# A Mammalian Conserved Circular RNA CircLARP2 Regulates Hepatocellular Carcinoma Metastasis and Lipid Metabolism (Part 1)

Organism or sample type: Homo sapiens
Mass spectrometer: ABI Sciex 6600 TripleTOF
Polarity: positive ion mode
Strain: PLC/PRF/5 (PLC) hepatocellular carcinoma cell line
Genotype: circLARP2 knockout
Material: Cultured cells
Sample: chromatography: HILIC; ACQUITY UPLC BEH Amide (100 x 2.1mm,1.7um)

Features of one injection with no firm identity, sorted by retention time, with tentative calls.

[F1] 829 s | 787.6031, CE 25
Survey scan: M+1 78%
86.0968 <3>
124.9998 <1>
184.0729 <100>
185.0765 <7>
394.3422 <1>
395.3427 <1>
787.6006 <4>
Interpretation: Ion formula C44H85NO8P+; adduct and structure open. Likely class: Glycerophospholipids. The selected precursor is its M+1 isotope peak.

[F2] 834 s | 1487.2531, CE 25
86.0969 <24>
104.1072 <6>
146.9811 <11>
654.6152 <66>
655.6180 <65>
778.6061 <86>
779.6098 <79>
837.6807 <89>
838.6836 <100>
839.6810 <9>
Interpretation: Small ions: 104.1072 C5H14NO+, 86.0969 C5H12N+. Commonly read as 86.0969 (leucine or isoleucine immonium), though other structures fit.

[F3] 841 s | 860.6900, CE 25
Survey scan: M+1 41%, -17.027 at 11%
184.0730 <7> (C5H15NO4P+)
185.0764 <1>
860.6925 <100> (precursor)
Interpretation: Ion formula probably C52H95NO6P+. Another ion of the same compound would help confirm this.

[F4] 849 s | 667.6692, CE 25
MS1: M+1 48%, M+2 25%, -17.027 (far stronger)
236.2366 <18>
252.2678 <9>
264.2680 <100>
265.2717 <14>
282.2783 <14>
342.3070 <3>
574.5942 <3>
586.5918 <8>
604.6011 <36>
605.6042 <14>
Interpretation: Ranked ion formulas (unconfirmed): C42H87N2O3+ (50% of fragment height). The first would be C42H86N2O3 as [M+H]+. Under C42H87N2O3+: fragment formulas: 604.6011 C40H78NO2+, 586.5918 C40H76NO+, 264.2680 C18H34N+, 252.2678 C17H34N+, 236.2366 C16H30N+.

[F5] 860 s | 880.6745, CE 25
86.0968 <11> (C5H12N+)
124.9998 <2>
146.9815 <26> (C2H5NaO4P+)
184.0729 <100>
675.6285 <8>
697.6091 <23> (C44H82NaO4+ (C5H14NO4P lost))
821.6042 <20> (C46H87NaO8P+ (C3H9N lost))
880.6808 <31> (precursor)
Interpretation: Ion formula probably C49H96NNaO8P+. Another ion of the same compound would help confirm this. The spectrum may be mixed.

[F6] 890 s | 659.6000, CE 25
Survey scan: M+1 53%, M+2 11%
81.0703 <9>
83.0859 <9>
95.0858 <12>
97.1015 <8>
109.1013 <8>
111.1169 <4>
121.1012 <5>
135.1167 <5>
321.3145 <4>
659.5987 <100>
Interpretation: Small ions: 135.1167 C10H15+, 121.1012 C9H13+, 111.1169 C8H15+, 109.1013 C8H13+, 97.1015 C7H13+, 95.0858 C7H11+, 83.0859 C6H11+, 81.0703 C6H9+.

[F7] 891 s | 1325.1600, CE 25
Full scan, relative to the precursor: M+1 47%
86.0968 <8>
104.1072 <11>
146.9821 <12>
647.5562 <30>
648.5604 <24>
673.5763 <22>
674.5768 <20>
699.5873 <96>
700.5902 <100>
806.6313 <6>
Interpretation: Small ions: 104.1072 C5H14NO+, 86.0968 C5H12N+.

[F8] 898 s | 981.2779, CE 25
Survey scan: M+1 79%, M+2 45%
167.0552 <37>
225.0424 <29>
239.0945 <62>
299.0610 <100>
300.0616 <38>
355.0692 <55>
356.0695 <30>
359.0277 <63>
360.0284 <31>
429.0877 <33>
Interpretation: Reads as siloxane background ion.

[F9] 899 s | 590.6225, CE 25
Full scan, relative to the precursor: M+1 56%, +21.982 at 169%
83.0859 <2> (C6H11+)
97.1014 <2> (C7H13+)
111.1166 <1> (C8H15+)
268.2991 <19> (C18H38N+)
340.3566 <24> (C22H46NO+)
590.6218 <100> (precursor)
Interpretation: Likely N-[(Z)-octadec-9-enyl]docosanamide, CCCCCCCCC=CCCCCCCCCNC(=O)CCCCCCCCCCCCCCCCCCCCC or a close isomer (C40H79NO, [M+H]+).
Ranked candidates for C40H79NO [M+H]+: 71% N-[(Z)-octadec-9-enyl]docosanamide, CCCCCCCCC=CCCCCCCCCNC(=O)CCCCCCCCCCCCCCCCCCCCC; 29% none of these

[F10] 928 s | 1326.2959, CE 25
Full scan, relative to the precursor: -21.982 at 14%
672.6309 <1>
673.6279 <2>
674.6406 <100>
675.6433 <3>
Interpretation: Ion formula probably C84H170N2NaO6+. Another ion of the same compound would help confirm this. Much of the strong signal is not assigned to this ion.

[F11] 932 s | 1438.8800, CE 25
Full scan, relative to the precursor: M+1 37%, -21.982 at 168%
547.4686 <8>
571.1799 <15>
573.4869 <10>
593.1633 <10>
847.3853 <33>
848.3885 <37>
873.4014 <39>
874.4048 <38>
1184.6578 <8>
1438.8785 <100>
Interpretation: Unknown.

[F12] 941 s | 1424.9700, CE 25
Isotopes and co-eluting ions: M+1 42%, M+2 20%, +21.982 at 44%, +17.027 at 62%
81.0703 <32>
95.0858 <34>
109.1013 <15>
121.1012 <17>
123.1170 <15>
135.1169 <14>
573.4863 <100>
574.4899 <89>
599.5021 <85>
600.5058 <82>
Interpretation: Ion formula probably C79H141O17P2+. The selected precursor is its M+1 isotope peak.

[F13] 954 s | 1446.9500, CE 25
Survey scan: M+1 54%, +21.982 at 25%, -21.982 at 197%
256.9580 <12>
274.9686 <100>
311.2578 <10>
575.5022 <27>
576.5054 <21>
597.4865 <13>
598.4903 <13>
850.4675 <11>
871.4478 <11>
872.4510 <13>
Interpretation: Unknown.

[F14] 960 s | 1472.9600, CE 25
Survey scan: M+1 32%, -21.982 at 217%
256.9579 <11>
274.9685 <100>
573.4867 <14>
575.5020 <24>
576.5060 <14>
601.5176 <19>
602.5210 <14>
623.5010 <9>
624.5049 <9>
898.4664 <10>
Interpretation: Unassigned.

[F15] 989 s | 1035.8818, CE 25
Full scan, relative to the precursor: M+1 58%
86.0968 <4> (C5H12N+)
124.9997 <2>
184.0728 <100> (C5H15NO4P+)
Interpretation: Ion formula probably C62H120N2O7P+.

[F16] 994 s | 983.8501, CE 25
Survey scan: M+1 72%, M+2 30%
86.0967 <4>
124.9997 <2>
184.0728 <100> (C5H15NO4P+)
699.5761 <1>
Interpretation: [M+H]+ of C58H115N2O7P; a weak lead is CCCCCCCCCCCC=CC(OC(=O)CCCCCCCCCCCCCCCC)C(COP(=O)([O-])OCC[N+](C)(C)C)NC(=O)CCCCCCCCCCCCCCCCCCC or something close to it. Likely class: Sphingolipids.

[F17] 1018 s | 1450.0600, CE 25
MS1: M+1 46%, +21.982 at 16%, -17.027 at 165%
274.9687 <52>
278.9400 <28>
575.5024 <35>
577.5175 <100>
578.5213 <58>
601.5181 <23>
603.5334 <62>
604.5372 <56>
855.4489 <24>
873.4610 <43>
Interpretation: No annotation.

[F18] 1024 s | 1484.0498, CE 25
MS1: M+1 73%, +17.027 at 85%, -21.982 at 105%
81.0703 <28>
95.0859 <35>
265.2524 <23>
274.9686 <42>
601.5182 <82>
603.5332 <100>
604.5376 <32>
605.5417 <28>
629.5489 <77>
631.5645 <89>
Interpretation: Small ions: 95.0859 C7H11+, 81.0703 C6H9+.

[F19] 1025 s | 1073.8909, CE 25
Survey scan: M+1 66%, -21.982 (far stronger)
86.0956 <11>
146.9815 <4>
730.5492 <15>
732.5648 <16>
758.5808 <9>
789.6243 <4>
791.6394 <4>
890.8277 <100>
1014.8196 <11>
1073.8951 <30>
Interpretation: Ion formula probably C63H123N2NaO7P+. Another ion of the same compound would help confirm this.

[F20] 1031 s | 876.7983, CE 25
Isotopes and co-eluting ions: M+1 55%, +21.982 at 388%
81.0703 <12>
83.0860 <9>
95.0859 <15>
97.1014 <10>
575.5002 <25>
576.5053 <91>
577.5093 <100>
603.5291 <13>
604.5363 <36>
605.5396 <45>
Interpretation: Small ions: 97.1014 C7H13+, 95.0859 C7H11+, 83.0860 C6H11+, 81.0703 C6H9+.

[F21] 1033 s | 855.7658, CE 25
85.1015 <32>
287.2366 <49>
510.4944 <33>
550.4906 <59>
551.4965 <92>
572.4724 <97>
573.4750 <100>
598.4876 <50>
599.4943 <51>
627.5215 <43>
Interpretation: Small ions: 85.1015 C6H13+. The spectrum may be mixed.

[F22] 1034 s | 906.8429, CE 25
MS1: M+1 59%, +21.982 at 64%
81.0702 <4>
83.0860 <5> (C6H11+)
85.1016 <10> (C6H13+)
95.0858 <4>
97.1016 <5> (C7H13+)
102.1279 <100>
561.5234 <16> (C37H69O3+)
623.5016 <9>
624.4992 <3>
649.5129 <4>
Interpretation: Ion formula probably C57H112NO6+.

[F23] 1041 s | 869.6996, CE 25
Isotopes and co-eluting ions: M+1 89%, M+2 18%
85.1015 <41> (C6H13+)
95.0859 <55> (C7H11+)
275.2371 <90> (C19H31O+)
524.5121 <38>
564.5081 <44>
565.5113 <50> (C38H70K+)
577.5160 <100>
586.4902 <73>
587.4952 <92>
598.4942 <44>
Interpretation: Ion formula probably C53H98KO6+. Another ion of the same compound would help confirm this.

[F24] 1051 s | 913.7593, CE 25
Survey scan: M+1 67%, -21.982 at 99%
85.1015 <1> (C6H13+)
351.2280 <1>
563.5385 <1>
585.5229 <1>
631.5050 <2> (C41H68NaO3+)
913.7590 <100> (precursor)
Interpretation: Ion formula probably C59H102NaO5+. Another ion of the same compound would help confirm this.

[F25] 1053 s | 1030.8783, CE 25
81.0703 <87> (C6H9+)
95.0859 <100> (C7H11+)
109.1013 <58> (C8H13+)
121.1012 <65> (C9H13+)
135.1166 <55> (C10H15+)
601.5176 <48> (C39H69O4+)
629.5475 <65>
657.5804 <47> (C43H77O4+)
705.5754 <51>
731.5928 <100>
Interpretation: Ion formula C67H116NO6+; adduct and structure open. Likely class: Glycerolipids.

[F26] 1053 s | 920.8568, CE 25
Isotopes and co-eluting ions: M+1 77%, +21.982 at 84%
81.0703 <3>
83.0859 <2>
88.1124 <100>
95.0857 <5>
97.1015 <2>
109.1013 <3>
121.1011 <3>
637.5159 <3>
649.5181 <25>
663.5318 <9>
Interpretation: Ion formula probably C58H112NO6+. The selected precursor is its M+2 isotope peak.

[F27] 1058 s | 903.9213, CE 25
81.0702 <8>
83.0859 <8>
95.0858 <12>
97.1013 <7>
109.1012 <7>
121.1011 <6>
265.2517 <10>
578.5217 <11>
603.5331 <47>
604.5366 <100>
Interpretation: Small ions: 121.1011 C9H13+, 109.1012 C8H13+, 97.1013 C7H13+, 95.0858 C7H11+, 83.0859 C6H11+, 81.0702 C6H9+.

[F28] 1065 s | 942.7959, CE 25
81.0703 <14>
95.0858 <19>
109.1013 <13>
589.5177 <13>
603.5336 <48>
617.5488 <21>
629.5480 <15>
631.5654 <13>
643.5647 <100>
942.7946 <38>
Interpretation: Small ions: 109.1013 C8H13+, 95.0858 C7H11+, 81.0703 C6H9+. The spectrum may be mixed.

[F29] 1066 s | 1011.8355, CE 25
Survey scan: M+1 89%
81.0702 <1> (C6H9+)
95.0858 <1> (C7H11+)
577.5193 <1> (C37H69O4+)
599.4998 <2> (C37H68NaO4+)
653.5441 <2>
701.5473 <2> (C45H74NaO4+)
707.5958 <2>
729.5771 <5>
755.5932 <2> (C49H80NaO4+)
1011.8325 <100> (precursor)
Interpretation: Ion formula C65H112NaO6+; adduct and structure open. Likely class: Glycerolipids.

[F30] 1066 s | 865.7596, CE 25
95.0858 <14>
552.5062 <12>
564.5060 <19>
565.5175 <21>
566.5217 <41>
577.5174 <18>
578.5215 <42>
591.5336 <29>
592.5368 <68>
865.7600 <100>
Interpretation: Ion formula C55H102NaO5+; adduct and structure open. Another ion of the same compound would help confirm this. The spectrum may be mixed.

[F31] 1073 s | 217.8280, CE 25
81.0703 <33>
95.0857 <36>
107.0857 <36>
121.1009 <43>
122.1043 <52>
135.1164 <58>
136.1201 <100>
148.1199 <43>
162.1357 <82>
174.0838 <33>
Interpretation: Not annotated.

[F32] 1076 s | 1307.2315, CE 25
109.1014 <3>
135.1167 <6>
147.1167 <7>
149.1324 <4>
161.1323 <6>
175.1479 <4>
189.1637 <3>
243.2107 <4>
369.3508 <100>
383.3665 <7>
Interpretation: Small ions: 161.1323 C12H17+, 147.1167 C11H15+, 135.1167 C10H15+.

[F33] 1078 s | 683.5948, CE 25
81.0703 <18> (C6H9+)
83.0859 <10> (C6H11+)
95.0858 <20> (C7H11+)
109.1013 <13> (C8H13+)
121.1011 <13> (C9H13+)
135.1166 <13> (C10H15+)
161.1322 <10> (C12H17+)
369.3508 <31> (C27H45+)
370.3542 <44>
683.5941 <100> (precursor)
Interpretation: Ion formula probably C45H79O4+.

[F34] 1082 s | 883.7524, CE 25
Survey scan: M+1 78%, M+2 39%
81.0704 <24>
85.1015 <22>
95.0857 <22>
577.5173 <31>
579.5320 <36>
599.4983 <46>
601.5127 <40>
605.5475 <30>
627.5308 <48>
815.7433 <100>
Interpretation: Ion formula probably C55H104KO5+. Another ion of the same compound would help confirm this.
